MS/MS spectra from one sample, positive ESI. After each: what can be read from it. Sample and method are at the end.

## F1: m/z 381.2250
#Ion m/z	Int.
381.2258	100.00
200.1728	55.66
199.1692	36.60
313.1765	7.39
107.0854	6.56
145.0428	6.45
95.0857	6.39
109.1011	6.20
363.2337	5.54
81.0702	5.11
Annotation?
Composition C19H34NaO6+; not identified further. This ion alone may not settle the call. Observed at 10.4 min.

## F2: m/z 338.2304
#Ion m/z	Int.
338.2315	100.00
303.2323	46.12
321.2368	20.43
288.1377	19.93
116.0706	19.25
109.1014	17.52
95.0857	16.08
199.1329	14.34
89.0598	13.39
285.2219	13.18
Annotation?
Composition C17H33NNaO4+; not identified further. This ion alone may not settle the call. Estimated probability 0.98. Observed at 10.4 min.
Assigned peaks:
- 95.0857 C7H11+
- 109.1014 C8H13+
- 116.0706 C5H10NO2+
- 199.1329 C11H19O3+
- 338.2315 C17H33NNaO4+ precursor

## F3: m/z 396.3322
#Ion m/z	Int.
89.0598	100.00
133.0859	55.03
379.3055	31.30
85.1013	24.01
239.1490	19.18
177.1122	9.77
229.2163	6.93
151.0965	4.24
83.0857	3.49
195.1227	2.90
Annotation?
Tentatively 2-[2-[2-[2-(2-decoxyethoxy)ethoxy]ethoxy]ethoxy]ethanol, CCCCCCCCCCOCCOCCOCCOCCOCCO or a related isomer (C20H42O6, [M+NH4]+). Estimated probability 0.51. Observed at 10.4 min.
Assigned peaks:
- 85.1013 C6H13+
- 89.0598 C4H9O2+
- 133.0859 C6H13O3+
- 151.0965 C6H15O4+
- 177.1122 C8H17O4+
- 239.1490 C10H23O6+
- 379.3055 C20H43O6+ loss of NH3
Chance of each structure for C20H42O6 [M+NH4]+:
- 2-[2-[2-[2-(2-decoxyethoxy)ethoxy]ethoxy]ethoxy]ethanol, CCCCCCCCCCOCCOCCOCCOCCOCCO 51%
- CCCCC(C)CCCCOCCOCCOCCOCCOCCO 6%
- CCCCCCC(C)CCOCCOCCOCCOCCOCCO 5%
- CC(C)CCCCCCCOCCOCCOCCOCCOCCO 4%
- CCCCCC(C)CCCOCCOCCOCCOCCOCCO 4%
- something else 30%

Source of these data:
Source given for the study: environmental samples
Instrument: Q Exactive
Material: reef water dissolved organic matter
Setting: coral reef
Study: Moorea2021 Diel PearlJam Recharge
Accession: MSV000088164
